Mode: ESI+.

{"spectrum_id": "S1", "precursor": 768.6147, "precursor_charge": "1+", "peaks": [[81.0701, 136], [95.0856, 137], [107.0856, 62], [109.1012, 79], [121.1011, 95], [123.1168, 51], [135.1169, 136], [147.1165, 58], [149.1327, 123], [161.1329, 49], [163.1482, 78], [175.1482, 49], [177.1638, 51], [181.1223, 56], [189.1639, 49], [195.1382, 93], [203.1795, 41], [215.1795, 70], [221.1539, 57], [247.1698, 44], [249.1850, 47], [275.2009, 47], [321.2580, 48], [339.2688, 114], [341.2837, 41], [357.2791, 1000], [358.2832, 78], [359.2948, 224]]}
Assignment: Tentatively CC(CCC(=O)O)C1CCC2C3CCC4CC(OC(=O)CCC(C)C5CCC6C7C(O)CC8CC(O)CCC8(C)C7CCC56C)CCC4(C)C3CCC12C or a related isomer (C48H78O6, [M+NH4]+). Likely class: Steroids and steroid derivatives. Observed at 410 s.
Annotated peaks: 81.0701 C6H9+ | 95.0856 C7H11+ | 107.0856 C8H11+ | 109.1012 C8H13+ | 123.1168 C9H15+ | 147.1165 C11H15+ | 149.1327 C11H17+ | 161.1329 C12H17+ | 163.1482 C12H19+ | 175.1482 C13H19+ | 177.1638 C13H21+ | 181.1223 C11H17O2+ | 189.1639 C14H21+ | 195.1382 C12H19O2+ | 203.1795 C15H23+ | 215.1795 C16H23+ | 221.1539 C14H21O2+ | 247.1698 C16H23O2+ | 249.1850 C16H25O2+ | 275.2009 C18H27O2+ | 321.2580 C24H33+ | 339.2688 C24H35O+ | 341.2837 C24H37O+ | 357.2791 C24H37O2+ | 359.2948 C24H39O2+
Chance of each structure for C48H78O6 [M+NH4]+: 0.06 CC(CCC(=O)O)C1CCC2C3CCC4CC(OC(=O)CCC(C)C5CCC6C7C(O)CC8CC(O)CCC8(C)C7CCC56C)CCC4(C)C3CCC12C | 0.05 CC(CCC(=O)O)C1CCC2C3CCC4CC(OC(=O)CCC(C)C5CCC6C7CC(O)C8CC(O)CCC8(C)C7CCC56C)CCC4(C)C3CCC12C | 0.04 CC(CCC(=O)OC1CCC2(C)C(C1)CC(O)C1C2CCC2(C)C(C(C)CCC(=O)O)CCC12)C1CCC2C3C(O)CC4CCCCC4(C)C3CCC12C | 0.85 something else

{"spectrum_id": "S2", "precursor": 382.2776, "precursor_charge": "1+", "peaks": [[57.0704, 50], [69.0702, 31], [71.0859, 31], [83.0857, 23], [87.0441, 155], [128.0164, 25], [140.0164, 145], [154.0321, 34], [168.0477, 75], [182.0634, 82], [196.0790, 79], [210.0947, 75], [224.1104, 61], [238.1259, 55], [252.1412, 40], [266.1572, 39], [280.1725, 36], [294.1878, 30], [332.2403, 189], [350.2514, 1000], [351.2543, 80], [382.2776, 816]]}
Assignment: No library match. Tentative formulas, best first: C22H40NO2S+ (score 0.68, explains 95%). If right, neutral C22H39NO2S, [M+H]+. If C22H40NO2S+: peaks explained: 350.2514 C21H36NOS+, 332.2403 C21H34NS+, 252.1412 C14H22NOS+, 238.1259 C13H20NOS+, 224.1104 C12H18NOS+, 210.0947 C11H16NOS+, 196.0790 C10H14NOS+, 182.0634 C9H12NOS+, 168.0477 C8H10NOS+, 140.0164 C6H6NOS+, 87.0441 C4H7O2+, 57.0704 C4H9+. Neutral losses: CH4O to 350.2514. Observed at 386 s.

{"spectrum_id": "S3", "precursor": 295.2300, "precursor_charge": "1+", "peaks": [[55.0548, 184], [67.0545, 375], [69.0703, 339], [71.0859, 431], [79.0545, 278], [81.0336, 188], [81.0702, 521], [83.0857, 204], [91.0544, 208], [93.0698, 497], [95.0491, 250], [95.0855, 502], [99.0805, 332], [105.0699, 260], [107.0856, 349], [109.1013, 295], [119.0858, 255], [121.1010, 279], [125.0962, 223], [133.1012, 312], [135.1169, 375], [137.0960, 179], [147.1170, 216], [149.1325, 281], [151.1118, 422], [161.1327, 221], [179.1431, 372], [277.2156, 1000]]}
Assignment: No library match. No confident formula. Low-mass fragments fit 95.0855 C7H11+, 93.0698 C7H9+, 91.0544 C7H7+, 83.0857 C6H11+, 81.0702 C6H9+, 79.0545 C6H7+, 71.0859 C5H11+, 69.0703 C5H9+, 67.0545 C5H7+, 55.0548 C4H7+. Observed at 384 s.

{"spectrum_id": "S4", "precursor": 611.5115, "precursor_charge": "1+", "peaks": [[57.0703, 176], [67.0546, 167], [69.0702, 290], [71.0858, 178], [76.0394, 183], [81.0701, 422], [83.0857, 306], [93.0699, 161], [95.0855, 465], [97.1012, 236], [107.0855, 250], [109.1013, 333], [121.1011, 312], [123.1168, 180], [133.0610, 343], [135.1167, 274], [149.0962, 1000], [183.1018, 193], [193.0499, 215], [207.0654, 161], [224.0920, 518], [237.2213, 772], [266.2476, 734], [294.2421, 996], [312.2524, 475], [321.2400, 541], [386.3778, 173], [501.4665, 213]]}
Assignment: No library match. No confident formula. Low-mass fragments fit 123.1168 C9H15+, 109.1013 C8H13+, 107.0855 C8H11+, 97.1012 C7H13+, 95.0855 C7H11+, 93.0699 C7H9+, 83.0857 C6H11+, 81.0701 C6H9+, 76.0394 C2H6NO2+, 71.0858 C5H11+, 69.0702 C5H9+, 67.0546 C5H7+, 57.0703 C4H9+. Observed at 409 s.

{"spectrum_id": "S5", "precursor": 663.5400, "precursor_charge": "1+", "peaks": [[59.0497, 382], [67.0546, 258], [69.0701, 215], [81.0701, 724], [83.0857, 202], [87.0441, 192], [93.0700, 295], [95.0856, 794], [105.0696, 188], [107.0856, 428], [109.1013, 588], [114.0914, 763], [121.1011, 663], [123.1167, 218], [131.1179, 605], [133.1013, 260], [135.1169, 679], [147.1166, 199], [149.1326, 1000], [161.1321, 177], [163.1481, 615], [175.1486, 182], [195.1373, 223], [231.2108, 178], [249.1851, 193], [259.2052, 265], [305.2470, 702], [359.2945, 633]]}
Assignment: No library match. No confident formula. Low-mass fragments fit 163.1481 C12H19+, 161.1321 C12H17+, 149.1326 C11H17+, 147.1166 C11H15+, 133.1013 C10H13+, 123.1167 C9H15+, 109.1013 C8H13+, 107.0856 C8H11+, 105.0696 C8H9+, 95.0856 C7H11+, 93.0700 C7H9+, 87.0441 C4H7O2+, 83.0857 C6H11+, 81.0701 C6H9+, 69.0701 C5H9+, 67.0546 C5H7+, 59.0497 C3H7O+. Observed at 416 s.

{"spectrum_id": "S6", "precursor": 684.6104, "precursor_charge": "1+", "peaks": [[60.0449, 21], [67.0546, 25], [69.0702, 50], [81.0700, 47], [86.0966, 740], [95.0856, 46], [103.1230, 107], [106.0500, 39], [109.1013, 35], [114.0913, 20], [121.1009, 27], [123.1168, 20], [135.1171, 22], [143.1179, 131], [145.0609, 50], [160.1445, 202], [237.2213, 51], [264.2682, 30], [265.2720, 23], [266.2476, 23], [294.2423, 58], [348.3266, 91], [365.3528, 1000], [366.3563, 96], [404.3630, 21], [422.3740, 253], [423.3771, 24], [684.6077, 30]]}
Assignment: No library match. No confident formula. Low-mass fragments fit 160.1445 C7H18N3O+, 103.1230 C5H15N2+, 86.0966 C5H12N+. Observed at 404 s.

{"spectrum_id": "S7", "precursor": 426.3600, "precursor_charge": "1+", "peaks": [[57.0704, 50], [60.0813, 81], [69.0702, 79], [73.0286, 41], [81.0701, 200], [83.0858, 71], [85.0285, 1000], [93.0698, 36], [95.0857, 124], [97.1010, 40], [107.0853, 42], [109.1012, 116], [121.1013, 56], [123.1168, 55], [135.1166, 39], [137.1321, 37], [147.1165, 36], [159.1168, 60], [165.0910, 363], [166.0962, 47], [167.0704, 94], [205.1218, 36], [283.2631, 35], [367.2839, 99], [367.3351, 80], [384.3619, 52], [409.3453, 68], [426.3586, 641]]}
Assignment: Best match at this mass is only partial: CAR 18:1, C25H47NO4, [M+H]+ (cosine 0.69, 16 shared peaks). Tentative formulas, best first: C25H48NO4+ (score 0.28, explains 88%). Low-mass fragments fit 159.1168 C12H15+, 123.1168 C9H15+, 109.1012 C8H13+, 95.0857 C7H11+, 85.0285 C4H5O2+, 83.0858 C6H11+, 81.0701 C6H9+, 69.0702 C5H9+, 60.0813 C3H10N+. Observed at 381 s.

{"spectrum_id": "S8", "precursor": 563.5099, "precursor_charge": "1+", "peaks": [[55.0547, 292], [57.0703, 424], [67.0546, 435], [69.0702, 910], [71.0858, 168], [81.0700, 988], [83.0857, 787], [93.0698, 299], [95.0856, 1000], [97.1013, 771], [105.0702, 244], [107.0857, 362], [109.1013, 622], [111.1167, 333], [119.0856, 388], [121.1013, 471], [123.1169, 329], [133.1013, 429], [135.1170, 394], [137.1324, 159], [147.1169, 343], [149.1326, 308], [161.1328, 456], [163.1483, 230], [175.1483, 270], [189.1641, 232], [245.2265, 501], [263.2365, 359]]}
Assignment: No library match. Tentative formulas, best first: C35H67N2O3+ (score 0.16, explains 100%). Low-mass fragments fit 163.1483 C12H19+, 161.1328 C12H17+, 149.1326 C11H17+, 147.1169 C11H15+, 137.1324 C10H17+, 133.1013 C10H13+, 123.1169 C9H15+, 119.0856 C9H11+, 111.1167 C8H15+, 109.1013 C8H13+, 107.0857 C8H11+, 105.0702 C8H9+, 97.1013 C7H13+, 95.0856 C7H11+, 93.0698 C7H9+, 83.0857 C6H11+, 81.0700 C6H9+, 71.0858 C5H11+, 69.0702 C5H9+, 67.0546 C5H7+, 57.0703 C4H9+, 55.0547 C4H7+. Observed at 410 s.

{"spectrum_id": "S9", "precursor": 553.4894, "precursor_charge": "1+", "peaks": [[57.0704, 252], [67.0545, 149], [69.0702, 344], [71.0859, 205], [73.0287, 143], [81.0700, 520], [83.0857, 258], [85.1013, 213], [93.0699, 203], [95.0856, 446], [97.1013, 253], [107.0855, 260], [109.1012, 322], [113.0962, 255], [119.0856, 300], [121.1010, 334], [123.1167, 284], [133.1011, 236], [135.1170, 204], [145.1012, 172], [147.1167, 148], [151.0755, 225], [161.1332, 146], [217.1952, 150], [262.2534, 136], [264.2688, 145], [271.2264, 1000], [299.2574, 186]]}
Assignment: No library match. No confident formula. Low-mass fragments fit 161.1332 C12H17+, 147.1167 C11H15+, 145.1012 C11H13+, 133.1011 C10H13+, 123.1167 C9H15+, 119.0856 C9H11+, 109.1012 C8H13+, 107.0855 C8H11+, 97.1013 C7H13+, 95.0856 C7H11+, 93.0699 C7H9+, 85.1013 C6H13+, 83.0857 C6H11+, 81.0700 C6H9+, 73.0287 C3H5O2+, 71.0859 C5H11+, 69.0702 C5H9+, 67.0545 C5H7+, 57.0704 C4H9+. Observed at 394 s.

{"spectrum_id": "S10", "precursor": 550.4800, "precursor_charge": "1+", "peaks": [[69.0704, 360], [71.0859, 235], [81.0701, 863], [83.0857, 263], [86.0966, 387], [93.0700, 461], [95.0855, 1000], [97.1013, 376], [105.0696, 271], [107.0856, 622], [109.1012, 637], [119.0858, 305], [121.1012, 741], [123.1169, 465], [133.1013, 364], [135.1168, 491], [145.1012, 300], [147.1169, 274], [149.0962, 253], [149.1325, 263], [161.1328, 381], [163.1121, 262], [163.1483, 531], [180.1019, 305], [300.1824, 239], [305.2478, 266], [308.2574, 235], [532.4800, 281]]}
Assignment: Probably Cer 32:0;O3, C32H65NO4, as [M+Na]+. This ion alone may not settle the call. Observed at 414 s.
Annotated peaks: 69.0704 C5H9+ | 71.0859 C5H11+ | 81.0701 C6H9+ | 83.0857 C6H11+ | 86.0966 C5H12N+ | 93.0700 C7H9+ | 95.0855 C7H11+ | 97.1013 C7H13+ | 105.0696 C8H9+ | 107.0856 C8H11+ | 109.1012 C8H13+ | 119.0858 C9H11+ | 123.1169 C9H15+ | 133.1013 C10H13+ | 145.1012 C11H13+ | 147.1169 C11H15+ | 149.0962 C10H13O+ | 149.1325 C11H17+ | 161.1328 C12H17+ | 163.1121 C11H15O+ | 163.1483 C12H19+ | 308.2574 C17H35NNaO2+

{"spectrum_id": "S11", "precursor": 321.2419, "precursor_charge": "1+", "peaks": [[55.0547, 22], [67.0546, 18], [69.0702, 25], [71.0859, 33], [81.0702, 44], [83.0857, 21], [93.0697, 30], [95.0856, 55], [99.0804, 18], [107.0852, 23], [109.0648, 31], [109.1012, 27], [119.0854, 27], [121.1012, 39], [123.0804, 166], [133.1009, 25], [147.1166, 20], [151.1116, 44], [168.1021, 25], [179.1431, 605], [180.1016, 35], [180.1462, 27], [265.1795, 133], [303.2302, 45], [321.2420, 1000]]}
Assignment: Tentatively the lipid FA 20:4;O (C20H32O3, [M+H]+). Observed at 388 s.
Annotated peaks: 69.0702 C5H9+ | 71.0859 C5H11+ | 81.0702 C6H9+ | 93.0697 C7H9+ | 95.0856 C7H11+ | 109.0648 C7H9O+ | 109.1012 C8H13+ | 119.0854 C9H11+ | 123.0804 C8H11O+ | 133.1009 C10H13+ | 151.1116 C10H15O+ | 179.1431 C12H19O+ | 265.1795 C16H25O3+ (C4H8 lost) | 303.2302 C20H31O2+ (H2O lost) | 321.2420 precursor

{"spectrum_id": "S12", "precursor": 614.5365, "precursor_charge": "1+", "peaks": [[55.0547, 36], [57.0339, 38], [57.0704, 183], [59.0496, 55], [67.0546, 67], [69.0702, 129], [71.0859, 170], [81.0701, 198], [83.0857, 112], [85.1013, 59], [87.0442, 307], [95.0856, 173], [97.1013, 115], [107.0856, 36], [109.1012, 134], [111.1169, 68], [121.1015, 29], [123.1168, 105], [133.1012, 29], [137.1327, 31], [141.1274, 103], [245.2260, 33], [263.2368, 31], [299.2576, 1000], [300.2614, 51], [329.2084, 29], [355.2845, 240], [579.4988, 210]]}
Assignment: Ion C36H72NO6+, likely [2M+NH4]+ of C18H34O3; structure open. Likely class: Fatty Acyls. This ion alone may not settle the call. Observed at 415 s.
Annotated peaks: 57.0704 C4H9+ | 59.0496 C3H7O+ | 67.0546 C5H7+ | 69.0702 C5H9+ | 71.0859 C5H11+ | 81.0701 C6H9+ | 83.0857 C6H11+ | 85.1013 C6H13+ | 87.0442 C4H7O2+ | 95.0856 C7H11+ | 97.1013 C7H13+ | 109.1012 C8H13+ | 111.1169 C8H15+ | 123.1168 C9H15+ | 141.1274 C9H17O+ | 299.2576 C18H35O3+ | 355.2845 C21H39O4+ | 579.4988 C36H67O5+ (H2O + NH3 lost)

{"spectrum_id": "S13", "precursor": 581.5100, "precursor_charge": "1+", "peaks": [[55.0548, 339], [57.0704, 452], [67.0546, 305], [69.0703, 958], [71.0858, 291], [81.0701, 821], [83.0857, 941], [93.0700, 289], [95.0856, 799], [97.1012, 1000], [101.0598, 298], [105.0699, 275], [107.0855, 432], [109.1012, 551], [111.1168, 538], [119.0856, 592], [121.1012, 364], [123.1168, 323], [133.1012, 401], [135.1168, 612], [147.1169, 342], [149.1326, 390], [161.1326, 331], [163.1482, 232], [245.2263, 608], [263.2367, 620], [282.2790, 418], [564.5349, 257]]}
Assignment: Best ion formula, uncertain: C36H69O5+. Observed at 404 s.
Annotated peaks: 55.0548 C4H7+ | 57.0704 C4H9+ | 67.0546 C5H7+ | 69.0703 C5H9+ | 71.0858 C5H11+ | 81.0701 C6H9+ | 83.0857 C6H11+ | 93.0700 C7H9+ | 95.0856 C7H11+ | 97.1012 C7H13+ | 101.0598 C5H9O2+ | 105.0699 C8H9+ | 107.0855 C8H11+ | 109.1012 C8H13+ | 111.1168 C8H15+ | 119.0856 C9H11+ | 123.1168 C9H15+ | 133.1012 C10H13+ | 147.1169 C11H15+ | 149.1326 C11H17+ | 161.1326 C12H17+ | 163.1482 C12H19+ | 245.2263 C18H29+ | 263.2367 C18H31O+

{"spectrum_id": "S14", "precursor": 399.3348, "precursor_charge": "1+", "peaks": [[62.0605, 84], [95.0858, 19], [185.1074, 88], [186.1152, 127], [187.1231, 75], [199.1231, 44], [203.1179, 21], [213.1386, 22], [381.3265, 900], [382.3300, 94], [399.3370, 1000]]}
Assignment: Best ion formula, uncertain: C26H43N2O+. Observed at 404 s.
Annotated peaks: 62.0605 C2H8NO+ | 185.1074 C12H13N2+ | 186.1152 C12H14N2+• | 187.1231 C12H15N2+ | 199.1231 C13H15N2+ | 381.3265 C26H41N2+ (H2O lost) | 399.3370 precursor

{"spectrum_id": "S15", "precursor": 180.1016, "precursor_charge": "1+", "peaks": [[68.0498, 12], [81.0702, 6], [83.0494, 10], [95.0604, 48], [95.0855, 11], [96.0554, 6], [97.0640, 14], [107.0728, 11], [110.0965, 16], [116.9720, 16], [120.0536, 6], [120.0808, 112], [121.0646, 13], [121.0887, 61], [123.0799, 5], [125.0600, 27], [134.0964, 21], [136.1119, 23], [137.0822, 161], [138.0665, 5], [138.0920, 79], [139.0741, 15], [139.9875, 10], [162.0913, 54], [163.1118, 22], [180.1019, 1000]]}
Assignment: Ion C10H14NO2+, likely [M+H]+ of C10H13NO2; structure open. Observed at 377 s.
Annotated peaks: 68.0498 C4H6N+ | 83.0494 C5H7O+ (C5H7NO lost) | 95.0855 C7H11+ (C3H3NO2 lost) | 110.0965 C7H12N+ (C3H2O2 lost) | 120.0808 C8H10N+ (C2H4O2 lost) | 121.0646 C8H9O+ (C2H5NO lost) | 125.0600 C7H9O2+ (C3H5N lost) | 134.0964 C9H12N+ (CH2O2 lost) | 136.1119 C9H14N+ (CO2 lost) | 138.0920 C8H12NO+ (C2H2O lost) | 162.0913 C10H12NO+ (H2O lost) | 180.1019 precursor

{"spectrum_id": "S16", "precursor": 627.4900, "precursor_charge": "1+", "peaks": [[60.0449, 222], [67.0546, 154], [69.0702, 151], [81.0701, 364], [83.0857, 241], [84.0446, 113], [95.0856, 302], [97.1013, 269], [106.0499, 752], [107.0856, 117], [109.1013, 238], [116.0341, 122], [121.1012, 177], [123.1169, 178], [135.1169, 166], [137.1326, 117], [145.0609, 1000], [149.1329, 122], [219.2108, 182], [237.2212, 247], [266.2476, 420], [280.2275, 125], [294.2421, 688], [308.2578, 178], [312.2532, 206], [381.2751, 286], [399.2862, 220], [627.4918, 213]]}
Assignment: Ion C35H67N2O7+, likely [M+H]+ of C35H66N2O7; structure open. Likely class: Carboxylic acids and derivatives. Observed at 387 s.
Annotated peaks: 60.0449 C2H6NO+ | 67.0546 C5H7+ | 69.0702 C5H9+ | 81.0701 C6H9+ | 83.0857 C6H11+ | 84.0446 C4H6NO+ | 95.0856 C7H11+ | 97.1013 C7H13+ | 106.0499 C3H8NO3+ | 107.0856 C8H11+ | 109.1013 C8H13+ | 116.0341 C4H6NO3+ | 123.1169 C9H15+ | 137.1326 C10H17+ | 145.0609 C5H9N2O3+ | 149.1329 C11H17+ | 219.2108 C16H27+ | 237.2212 C16H29O+ | 266.2476 C17H32NO+ | 280.2275 C17H30NO2+ | 294.2421 C18H32NO2+ | 308.2578 C19H34NO2+ | 312.2532 C18H34NO3+ | 381.2751 C21H37N2O4+ | 399.2862 C21H39N2O5+ | 627.4918 precursor
Chance of each structure for C35H66N2O7 [M+H]+: 0.09 NAGlySer 14:0/16:0, CCCCCCCCCCCCCC(=O)OC(CCCCCCCC)CCCCCCC(=O)NCC(=O)NC(CO)C(=O)O | 0.05 CC(C)CCCCCCCCCCC(=O)OC(CCCCCCCCCCC(C)C)CC(=O)NCC(=O)NC(CO)C(=O)O (in silico) | 0.03 CCCCCCCCCCCCCC(=O)OC(CCCCCCCCCCCCC)CC(=O)NCC(=O)NC(CO)C(=O)O (in silico) | 0.83 something else

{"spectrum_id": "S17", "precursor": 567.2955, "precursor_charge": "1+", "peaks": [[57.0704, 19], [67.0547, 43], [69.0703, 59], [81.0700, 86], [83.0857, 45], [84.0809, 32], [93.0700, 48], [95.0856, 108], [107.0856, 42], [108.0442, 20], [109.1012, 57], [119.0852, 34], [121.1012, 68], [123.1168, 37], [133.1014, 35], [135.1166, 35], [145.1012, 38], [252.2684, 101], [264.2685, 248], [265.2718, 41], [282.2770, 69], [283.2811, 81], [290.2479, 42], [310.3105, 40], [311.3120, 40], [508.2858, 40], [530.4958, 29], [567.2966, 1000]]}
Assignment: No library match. No confident formula. Low-mass fragments fit 145.1012 C11H13+, 133.1014 C10H13+, 123.1168 C9H15+, 119.0852 C9H11+, 109.1012 C8H13+, 107.0856 C8H11+, 95.0856 C7H11+, 93.0700 C7H9+, 84.0809 C5H10N+, 83.0857 C6H11+, 81.0700 C6H9+, 69.0703 C5H9+, 67.0547 C5H7+, 57.0704 C4H9+. Observed at 419 s.

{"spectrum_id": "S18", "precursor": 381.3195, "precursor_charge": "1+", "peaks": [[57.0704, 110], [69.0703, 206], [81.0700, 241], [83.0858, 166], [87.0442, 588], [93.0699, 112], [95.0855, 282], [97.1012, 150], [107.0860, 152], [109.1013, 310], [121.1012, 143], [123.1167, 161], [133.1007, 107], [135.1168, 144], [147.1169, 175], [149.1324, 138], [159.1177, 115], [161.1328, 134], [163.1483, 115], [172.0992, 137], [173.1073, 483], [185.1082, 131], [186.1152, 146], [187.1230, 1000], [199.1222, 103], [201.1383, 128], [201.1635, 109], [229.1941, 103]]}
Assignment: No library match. No confident formula. Low-mass fragments fit 163.1483 C12H19+, 161.1328 C12H17+, 159.1177 C12H15+, 149.1324 C11H17+, 147.1169 C11H15+, 123.1167 C9H15+, 109.1013 C8H13+, 107.0860 C8H11+, 97.1012 C7H13+, 95.0855 C7H11+, 93.0699 C7H9+, 87.0442 C4H7O2+, 83.0858 C6H11+, 81.0700 C6H9+, 69.0703 C5H9+, 57.0704 C4H9+. Observed at 419 s.

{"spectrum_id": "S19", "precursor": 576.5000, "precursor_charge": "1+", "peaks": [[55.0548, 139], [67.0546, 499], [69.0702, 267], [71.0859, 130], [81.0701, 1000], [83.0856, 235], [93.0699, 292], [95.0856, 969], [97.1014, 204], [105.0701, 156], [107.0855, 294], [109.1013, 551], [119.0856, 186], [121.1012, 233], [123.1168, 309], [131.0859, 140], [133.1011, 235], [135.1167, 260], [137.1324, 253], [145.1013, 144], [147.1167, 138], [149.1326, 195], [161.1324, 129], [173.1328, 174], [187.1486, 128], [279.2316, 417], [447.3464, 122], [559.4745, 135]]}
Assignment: Ion C36H66NO4+, likely [M+NH4]+ of C36H62O4; structure open. Observed at 389 s.
Annotated peaks: 55.0548 C4H7+ | 67.0546 C5H7+ | 69.0702 C5H9+ | 71.0859 C5H11+ | 81.0701 C6H9+ | 83.0856 C6H11+ | 93.0699 C7H9+ | 95.0856 C7H11+ | 97.1014 C7H13+ | 105.0701 C8H9+ | 107.0855 C8H11+ | 109.1013 C8H13+ | 119.0856 C9H11+ | 123.1168 C9H15+ | 131.0859 C10H11+ | 133.1011 C10H13+ | 137.1324 C10H17+ | 145.1013 C11H13+ | 147.1167 C11H15+ | 149.1326 C11H17+ | 161.1324 C12H17+ | 173.1328 C13H17+ | 187.1486 C14H19+ | 279.2316 C18H31O2+ | 447.3464 C28H47O4+ | 559.4745 C36H63O4+ (NH3 lost)

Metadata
Organism or sample type: Homo sapiens
Acquired on: Q Exactive
This injection: extract: ethanol-water (9:1); method: C18 positive ESI, Q Exactive; clinical group: healthy; material: feces
Title: Amerindians UrbanizationGradient
Keywords: feces, urine, skin, urban
MassIVE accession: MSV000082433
